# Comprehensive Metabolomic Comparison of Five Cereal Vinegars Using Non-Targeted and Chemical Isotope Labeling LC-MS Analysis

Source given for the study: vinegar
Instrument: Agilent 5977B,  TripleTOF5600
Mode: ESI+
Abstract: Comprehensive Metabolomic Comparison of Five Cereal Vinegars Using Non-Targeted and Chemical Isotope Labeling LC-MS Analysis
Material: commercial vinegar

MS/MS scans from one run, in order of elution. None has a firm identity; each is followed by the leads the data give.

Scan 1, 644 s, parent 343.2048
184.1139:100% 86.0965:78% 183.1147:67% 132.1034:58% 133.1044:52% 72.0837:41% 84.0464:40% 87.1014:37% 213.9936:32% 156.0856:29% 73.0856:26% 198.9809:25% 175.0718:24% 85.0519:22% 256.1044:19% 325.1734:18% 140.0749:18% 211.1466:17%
Fragments with one fitting formula: 86.0965 C5H12N+.

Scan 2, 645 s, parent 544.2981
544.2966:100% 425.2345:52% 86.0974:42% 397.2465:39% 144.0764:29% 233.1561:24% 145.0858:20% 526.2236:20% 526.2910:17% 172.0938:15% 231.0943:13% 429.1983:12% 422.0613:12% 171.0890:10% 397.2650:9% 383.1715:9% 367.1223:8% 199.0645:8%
Neutral losses: H2O to 526.2910. Fragments with one fitting formula: 144.0764 C5H10N3O2+, 86.0974 C5H12N+.

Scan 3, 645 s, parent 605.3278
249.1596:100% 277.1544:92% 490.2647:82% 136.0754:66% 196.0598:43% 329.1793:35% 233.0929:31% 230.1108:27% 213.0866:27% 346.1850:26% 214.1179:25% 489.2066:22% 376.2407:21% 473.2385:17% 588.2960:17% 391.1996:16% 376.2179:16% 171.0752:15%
Unassigned.

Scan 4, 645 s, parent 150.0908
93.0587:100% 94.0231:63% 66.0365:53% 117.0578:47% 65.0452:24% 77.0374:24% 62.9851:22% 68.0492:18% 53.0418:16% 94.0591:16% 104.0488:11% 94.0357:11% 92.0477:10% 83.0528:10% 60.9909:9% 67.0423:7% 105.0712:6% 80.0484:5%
Neutral losses: C2H6O to 104.0488. Fragments with one fitting formula: 68.0492 C4H6N+.

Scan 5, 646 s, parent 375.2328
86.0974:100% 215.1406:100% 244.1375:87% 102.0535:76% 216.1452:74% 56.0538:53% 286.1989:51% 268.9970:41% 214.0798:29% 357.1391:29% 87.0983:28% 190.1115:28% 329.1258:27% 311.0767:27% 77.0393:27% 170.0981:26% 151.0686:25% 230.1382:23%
Fragments with one fitting formula: 86.0974 C5H12N+, 77.0393 C6H5+.

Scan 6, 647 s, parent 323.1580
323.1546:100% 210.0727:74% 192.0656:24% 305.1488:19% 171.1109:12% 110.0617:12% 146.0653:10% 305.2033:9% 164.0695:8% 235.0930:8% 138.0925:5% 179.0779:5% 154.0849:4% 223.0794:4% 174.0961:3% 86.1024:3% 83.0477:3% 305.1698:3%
Neutral losses: H2O to 305.1488. Fragments with one fitting formula: 138.0925 C8H12NO+.

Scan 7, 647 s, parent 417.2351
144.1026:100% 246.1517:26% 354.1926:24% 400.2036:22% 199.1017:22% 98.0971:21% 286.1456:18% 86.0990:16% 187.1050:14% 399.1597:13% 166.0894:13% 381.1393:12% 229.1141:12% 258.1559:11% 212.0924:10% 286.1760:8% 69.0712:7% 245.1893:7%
Ion formula probably C18H33N4O7+. Another ion of the same compound would help confirm this.
Peaks:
  98.0971 = C6H12N+
  144.1026 = C7H14NO2+
  212.0924 = C10H14NO4+
  229.1141 = C5H17N4O6+
  286.1456 = C17H20NO3+
  286.1760 = C13H24N3O4+

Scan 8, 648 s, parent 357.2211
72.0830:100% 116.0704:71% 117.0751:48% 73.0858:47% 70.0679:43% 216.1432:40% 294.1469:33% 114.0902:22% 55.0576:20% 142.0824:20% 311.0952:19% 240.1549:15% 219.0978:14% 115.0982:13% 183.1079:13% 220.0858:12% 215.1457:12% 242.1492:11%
Composition C17H30N3O5+; not identified further. What was isolated is the M+1 isotope of that ion.

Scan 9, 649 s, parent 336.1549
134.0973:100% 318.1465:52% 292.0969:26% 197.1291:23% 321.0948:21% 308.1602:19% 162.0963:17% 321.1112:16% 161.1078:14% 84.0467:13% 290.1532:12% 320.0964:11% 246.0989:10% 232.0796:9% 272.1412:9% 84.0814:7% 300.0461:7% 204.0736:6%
C16H22N3O5+; most likely C16H21N3O5 as [M+H]+. No structure assigned.
Peaks:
  84.0814 = C5H10N+
  134.0973 = C9H12N+
  161.1078 = C10H13N2+
  197.1291 = C10H17N2O2+
  272.1412 = C15H18N3O2+ loss of CH2O2 + H2O
  308.1602 = C15H22N3O4+ loss of CO
  318.1465 = C16H20N3O4+ loss of H2O

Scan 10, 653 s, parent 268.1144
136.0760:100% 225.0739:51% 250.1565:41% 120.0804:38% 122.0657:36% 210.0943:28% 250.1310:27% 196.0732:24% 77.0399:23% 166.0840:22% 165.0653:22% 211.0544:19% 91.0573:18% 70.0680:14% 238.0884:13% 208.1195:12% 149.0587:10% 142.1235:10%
Not annotated.

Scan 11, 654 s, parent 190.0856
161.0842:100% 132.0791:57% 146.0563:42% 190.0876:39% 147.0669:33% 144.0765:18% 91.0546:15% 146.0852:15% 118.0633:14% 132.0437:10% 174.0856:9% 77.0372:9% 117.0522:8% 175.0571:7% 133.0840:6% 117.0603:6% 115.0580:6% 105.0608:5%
Ion formula probably C11H12NO2+. The call may need more than this one scan.

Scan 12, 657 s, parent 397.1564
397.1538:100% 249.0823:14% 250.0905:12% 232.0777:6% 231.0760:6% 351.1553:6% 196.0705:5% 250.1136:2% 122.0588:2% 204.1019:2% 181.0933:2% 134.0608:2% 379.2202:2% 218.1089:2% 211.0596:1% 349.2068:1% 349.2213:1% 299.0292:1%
Composition C19H23N3NaO5+; not identified further. What was isolated is the M+1 isotope of that ion.

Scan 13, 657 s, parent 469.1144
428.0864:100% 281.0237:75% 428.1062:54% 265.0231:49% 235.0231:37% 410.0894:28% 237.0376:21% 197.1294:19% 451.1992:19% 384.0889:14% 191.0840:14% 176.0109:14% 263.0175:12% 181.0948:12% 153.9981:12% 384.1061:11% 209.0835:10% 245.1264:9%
Unassigned.

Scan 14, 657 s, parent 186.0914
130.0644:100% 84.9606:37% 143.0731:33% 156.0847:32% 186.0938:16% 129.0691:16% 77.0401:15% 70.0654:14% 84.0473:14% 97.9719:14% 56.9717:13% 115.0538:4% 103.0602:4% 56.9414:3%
C12H12NO+; most likely C12H11NO as [M+H]+. No structure assigned.
Peaks:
  70.0654 = C4H8N+
  129.0691 = C10H9+ loss of C2H3NO
  130.0644 = C9H8N+ loss of C3H4O
  143.0731 = C10H9N+•
  186.0938 = precursor

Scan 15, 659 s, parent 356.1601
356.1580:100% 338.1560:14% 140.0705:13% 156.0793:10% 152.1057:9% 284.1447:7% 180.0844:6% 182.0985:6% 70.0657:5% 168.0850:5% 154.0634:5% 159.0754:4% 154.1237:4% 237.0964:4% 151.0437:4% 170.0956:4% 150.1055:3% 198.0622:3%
Fragments with one fitting formula: 154.1237 C9H16NO+, 70.0657 C4H8N+.

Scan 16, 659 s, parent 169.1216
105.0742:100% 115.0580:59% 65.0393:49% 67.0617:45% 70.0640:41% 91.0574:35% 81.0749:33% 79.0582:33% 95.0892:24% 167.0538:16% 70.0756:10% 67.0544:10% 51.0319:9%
Fragments with one fitting formula: 67.0544 C5H7+, 65.0393 C5H5+.

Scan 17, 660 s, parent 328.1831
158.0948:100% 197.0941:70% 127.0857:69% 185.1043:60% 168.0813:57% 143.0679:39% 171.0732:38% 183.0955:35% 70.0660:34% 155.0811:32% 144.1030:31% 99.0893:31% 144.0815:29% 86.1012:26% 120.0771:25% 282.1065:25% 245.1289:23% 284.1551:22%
Fragments with one fitting formula: 144.1030 C7H14NO2+, 144.0815 C10H10N+, 70.0660 C4H8N+.

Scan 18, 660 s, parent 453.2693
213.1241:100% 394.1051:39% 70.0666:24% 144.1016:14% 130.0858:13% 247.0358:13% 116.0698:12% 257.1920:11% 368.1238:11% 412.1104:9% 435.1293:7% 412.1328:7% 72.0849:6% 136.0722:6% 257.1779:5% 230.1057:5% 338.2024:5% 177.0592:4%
C22H37N4O6+; most likely C22H36N4O6 as [M+H]+. No structure assigned. A better scan would help confirm this.
Peaks:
  130.0858 = C6H12NO2+
  136.0722 = C3H10N3O3+
  144.1016 = C7H14NO2+
  213.1241 = C10H17N2O3+
  247.0358 = C11H7N2O5+
  257.1920 = C18H25O+

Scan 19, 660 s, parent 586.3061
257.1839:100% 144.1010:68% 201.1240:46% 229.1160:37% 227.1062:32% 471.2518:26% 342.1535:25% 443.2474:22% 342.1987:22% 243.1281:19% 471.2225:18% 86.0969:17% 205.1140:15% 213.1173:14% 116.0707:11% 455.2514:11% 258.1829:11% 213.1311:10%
Fragments with one fitting formula: 116.0707 C5H10NO2+, 86.0969 C5H12N+.

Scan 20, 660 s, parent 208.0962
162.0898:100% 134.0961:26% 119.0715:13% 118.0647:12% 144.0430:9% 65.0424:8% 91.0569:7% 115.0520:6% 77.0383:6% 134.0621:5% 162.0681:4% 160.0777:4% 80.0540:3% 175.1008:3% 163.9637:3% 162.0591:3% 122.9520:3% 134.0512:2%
Ion formula probably C11H14NO3+. The call may need more than this one scan.

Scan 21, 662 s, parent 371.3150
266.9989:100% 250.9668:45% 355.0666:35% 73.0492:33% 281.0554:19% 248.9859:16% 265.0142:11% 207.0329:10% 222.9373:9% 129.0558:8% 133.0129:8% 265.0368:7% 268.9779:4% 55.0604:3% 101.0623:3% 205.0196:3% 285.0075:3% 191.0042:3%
Likely siloxane background ion.

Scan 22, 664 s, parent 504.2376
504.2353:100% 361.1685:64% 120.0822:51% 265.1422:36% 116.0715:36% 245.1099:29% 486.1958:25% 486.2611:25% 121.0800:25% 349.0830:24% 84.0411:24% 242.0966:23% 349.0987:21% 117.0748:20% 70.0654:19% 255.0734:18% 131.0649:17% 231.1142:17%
Fragments with one fitting formula: 116.0715 C5H10NO2+, 70.0654 C4H8N+.

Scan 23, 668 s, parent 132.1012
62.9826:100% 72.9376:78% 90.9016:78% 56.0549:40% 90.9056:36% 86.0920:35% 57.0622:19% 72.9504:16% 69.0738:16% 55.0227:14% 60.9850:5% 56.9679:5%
Ion formula probably C6H14NO2+. The call may need more than this one scan. Much of the strong signal is not assigned to this ion.

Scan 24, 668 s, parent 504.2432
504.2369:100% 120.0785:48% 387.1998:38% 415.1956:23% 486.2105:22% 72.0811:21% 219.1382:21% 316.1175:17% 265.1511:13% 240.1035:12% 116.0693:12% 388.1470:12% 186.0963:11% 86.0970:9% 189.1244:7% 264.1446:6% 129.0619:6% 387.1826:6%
Fragments with one fitting formula: 86.0970 C5H12N+, 72.0811 C4H10N+.

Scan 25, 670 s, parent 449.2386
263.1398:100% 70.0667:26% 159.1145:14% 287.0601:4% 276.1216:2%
Ion formula probably C22H33N4O6+. Another ion of the same compound would help confirm this.
Peaks:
  263.1398 = C14H19N2O3+
